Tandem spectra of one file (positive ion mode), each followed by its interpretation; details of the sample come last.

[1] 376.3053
135.1170 100 C10H15+
151.0965 46 C6H15O4+
89.0600 31
95.0856 26 C7H11+
109.1010 23 C8H13+
121.1011 22 C9H13+
45.0342 21 C2H5O+
107.0862 17 C8H11+
153.1267 17 C10H17O+
191.1787 15 C14H23+
149.1315 15 C11H17+
83.0857 13 C6H11+
43.0185 12 C2H3O+
209.1881 8
97.0643 7 C6H9O+
57.0703 7 C4H9+
93.0702 7 C7H9+
133.0883 6
43.0549 6 C3H7+
151.1476 6 C11H19+
69.0698 5 C5H9+
125.0969 4
59.0493 4 C3H7O+
97.1015 4
55.0547 2
81.0700 2
71.0854 2
110.1037 2
Annotation: Likely formula C20H38O5 ([M+NH4]+, ion C20H42NO5+).

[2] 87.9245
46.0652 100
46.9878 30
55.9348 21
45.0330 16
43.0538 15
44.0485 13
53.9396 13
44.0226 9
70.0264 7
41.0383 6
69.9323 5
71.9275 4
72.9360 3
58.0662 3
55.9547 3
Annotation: Formula: undetermined. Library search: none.

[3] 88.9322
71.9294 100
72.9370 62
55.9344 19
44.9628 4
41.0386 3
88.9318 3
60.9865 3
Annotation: Reads as inorganic or metal-containing ion.

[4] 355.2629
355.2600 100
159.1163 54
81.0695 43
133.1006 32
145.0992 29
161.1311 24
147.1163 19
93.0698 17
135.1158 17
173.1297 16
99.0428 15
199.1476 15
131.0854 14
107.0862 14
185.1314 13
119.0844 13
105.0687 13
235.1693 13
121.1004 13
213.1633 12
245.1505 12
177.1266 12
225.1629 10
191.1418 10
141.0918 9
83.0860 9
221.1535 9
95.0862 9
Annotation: Ranked ion formulas (unconfirmed): C24H35O2+, score 0.83. If C24H35O2+: peaks explained: 235.1693 C15H23O2+, 225.1629 C17H21+, 221.1535 C14H21O2+, 213.1633 C16H21+, 199.1476 C15H19+, 191.1418 C13H19O+, 185.1314 C14H17+, 177.1266 C12H17O+, 159.1163 C12H15+, 147.1163 C11H15+, 135.1158 C10H15+, 133.1006 C10H13+, 131.0854 C10H11+, 121.1004 C9H13+, 119.0844 C9H11+, 107.0862 C8H11+, 105.0687 C8H9+, 95.0862 C7H11+, 93.0698 C7H9+, 83.0860 C6H11+, 81.0695 C6H9+. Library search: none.

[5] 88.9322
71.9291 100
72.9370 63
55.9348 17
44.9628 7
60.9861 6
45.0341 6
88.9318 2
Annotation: Reads as inorganic or metal-containing ion.

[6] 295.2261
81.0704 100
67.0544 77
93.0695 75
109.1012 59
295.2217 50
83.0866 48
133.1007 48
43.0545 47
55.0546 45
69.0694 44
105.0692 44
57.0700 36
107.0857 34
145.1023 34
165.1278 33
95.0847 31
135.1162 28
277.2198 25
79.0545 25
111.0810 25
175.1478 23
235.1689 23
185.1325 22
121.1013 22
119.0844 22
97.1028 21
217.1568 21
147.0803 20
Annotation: Low-mass fragments fit 135.1162 C10H15+, 133.1007 C10H13+, 121.1013 C9H13+, 109.1012 C8H13+, 107.0857 C8H11+, 105.0692 C8H9+, 95.0847 C7H11+, 93.0695 C7H9+, 79.0545 C6H7+, 69.0694 C5H9+, 67.0544 C5H7+, 57.0700 C4H9+, 55.0546 C4H7+, 43.0545 C3H7+. Formula: undetermined. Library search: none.

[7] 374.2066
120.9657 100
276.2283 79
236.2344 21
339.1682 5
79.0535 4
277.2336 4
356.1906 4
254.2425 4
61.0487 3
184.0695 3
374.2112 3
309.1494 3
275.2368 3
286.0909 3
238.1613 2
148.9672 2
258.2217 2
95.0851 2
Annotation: Composition C16H34NNaO5P+; not identified further. Much of the strong signal is not assigned to this ion.

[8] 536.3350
518.3234 100 C26H49NO7P+ (H2O lost)
104.1070 61 C5H14NO+
184.0726 59 C5H15NO4P+
519.3260 16
500.3120 9 C26H47NO6P+ (2 H2O lost)
86.0961 2
Annotation: Likely formula C26H50NO8P ([M+H]+, ion C26H51NO8P+).

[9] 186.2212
186.2210 100 C12H28N+ precursor
130.1586 55 C8H20N+ (C4H8 lost)
57.0700 51 C4H9+
74.0970 32 C4H12N+
41.0384 13 C3H5+
153.9861 6
55.9357 5
120.9729 5
112.9697 4
102.9489 4
158.1074 4
72.9865 3
156.9995 3
128.1398 3
97.0769 3
141.8607 2
111.9551 2
70.9802 2
159.1135 2
97.9443 2
51.9396 1
113.9620 1
82.9581 1
114.0403 1
56.9626 1
Annotation: Best ion formula, uncertain: C12H28N+. This spectrum alone may not be enough to confirm it.

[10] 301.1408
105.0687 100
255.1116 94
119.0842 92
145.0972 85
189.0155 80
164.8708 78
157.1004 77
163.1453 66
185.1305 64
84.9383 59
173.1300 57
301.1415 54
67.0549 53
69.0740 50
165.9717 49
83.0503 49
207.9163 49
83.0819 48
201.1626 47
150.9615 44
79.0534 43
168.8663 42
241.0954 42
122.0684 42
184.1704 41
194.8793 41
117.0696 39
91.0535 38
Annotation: Best ion formula, uncertain: C16H22NaO4+.

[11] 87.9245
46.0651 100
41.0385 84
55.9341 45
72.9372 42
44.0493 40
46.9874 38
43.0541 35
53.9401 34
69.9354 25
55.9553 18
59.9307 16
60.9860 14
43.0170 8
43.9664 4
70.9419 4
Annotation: Formula: undetermined. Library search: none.

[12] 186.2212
186.2218 100 C12H28N+ precursor
130.1584 62 C8H20N+ (C4H8 lost)
57.0703 44 C4H9+
41.0394 13 C3H5+
74.0968 13 C4H12N+
98.9603 9
141.8623 7
51.9406 6
169.0989 5
140.9364 4
82.0654 4
138.9834 4
126.8945 3
58.0738 3
79.9553 3
93.0574 3
145.0092 3
72.0796 2
131.0808 2
168.9874 1
132.8986 1
69.9585 1
Annotation: Best ion formula, uncertain: C12H28N+. This spectrum alone may not be enough to confirm it.

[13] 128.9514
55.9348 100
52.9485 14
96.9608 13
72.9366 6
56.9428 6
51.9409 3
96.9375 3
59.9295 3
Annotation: Reads as inorganic or metal-containing ion.

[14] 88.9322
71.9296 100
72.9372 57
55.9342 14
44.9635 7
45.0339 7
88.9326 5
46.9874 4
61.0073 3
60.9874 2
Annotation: Reads as inorganic or metal-containing ion.

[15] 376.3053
135.1159 100 C10H15+
151.0956 42 C6H15O4+
95.0855 34 C7H11+
89.0598 32
191.1788 28 C14H23+
121.1004 27 C9H13+
153.1262 26 C10H17O+
107.0848 26 C8H11+
109.1011 22 C8H13+
45.0340 21 C2H5O+
83.0856 21 C6H11+
149.1326 20 C11H17+
209.1870 13
57.0698 12 C4H9+
93.0699 9 C7H9+
43.0551 9
133.0853 8
69.0708 7
59.0488 6 C3H7O+
123.1162 6 C9H15+
85.0648 4 C5H9O+
85.1015 4
253.2147 4
125.0942 4
136.1193 4
139.1130 3
43.0175 3
167.1454 3
Annotation: Likely formula C20H38O5 ([M+NH4]+, ion C20H42NO5+).

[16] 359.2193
341.2073 100 C20H30NaO3+ (H2O lost)
359.2166 41 C20H32NaO4+ precursor
323.1989 19
249.1042 9
187.1100 9
177.0913 8 C11H13O2+
143.0482 7 C10H7O+
77.0040 5
342.2074 5
81.0686 5
225.1827 5 C12H26NaO2+
64.9779 5
123.0768 4
306.2150 4
135.0808 4
203.0586 4
105.0684 4
95.0481 4
307.1699 4
87.0617 3
251.1748 3
133.0995 3
185.0937 3
229.0800 3
264.8835 3
297.1600 3
109.0984 3
169.1207 3
Annotation: Likely formula C20H32O4 ([M+Na]+, ion C20H32NaO4+).
Chance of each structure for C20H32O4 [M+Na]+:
- CC(C)=CCCC(=CCCC(C)=CCCC(=CCO)CO)C(=O)O: 0.34
- something else: 0.66

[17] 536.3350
518.3226 100 C26H49NO7P+ (H2O lost)
104.1068 50 C5H14NO+
184.0728 44 C5H15NO4P+
519.3243 12
500.3132 6 C26H47NO6P+ (2 H2O lost)
536.3342 3 C26H51NO8P+ precursor
86.0967 3
99.0438 2
Annotation: Likely formula C26H50NO8P ([M+H]+, ion C26H51NO8P+).

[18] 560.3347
184.0728 100 C5H15NO4P+
542.3234 19 C28H49NO7P+ (H2O lost)
104.1068 12 C5H14NO+
501.2508 9
185.0772 5
543.3281 3
500.2460 2
86.0968 2
Annotation: Likely formula C28H50NO8P ([M+H]+, ion C28H51NO8P+). Likely class: Glycerophospholipids.

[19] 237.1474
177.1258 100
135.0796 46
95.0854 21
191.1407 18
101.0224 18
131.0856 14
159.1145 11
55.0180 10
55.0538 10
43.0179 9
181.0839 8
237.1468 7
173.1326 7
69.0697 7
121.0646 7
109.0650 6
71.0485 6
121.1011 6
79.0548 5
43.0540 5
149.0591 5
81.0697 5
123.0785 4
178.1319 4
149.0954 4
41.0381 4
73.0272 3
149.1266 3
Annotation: Composition C14H21O3+; not identified further.

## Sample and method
Source: Homo sapiens
Instrument: 6545 Q-TOF LC/MS
Title: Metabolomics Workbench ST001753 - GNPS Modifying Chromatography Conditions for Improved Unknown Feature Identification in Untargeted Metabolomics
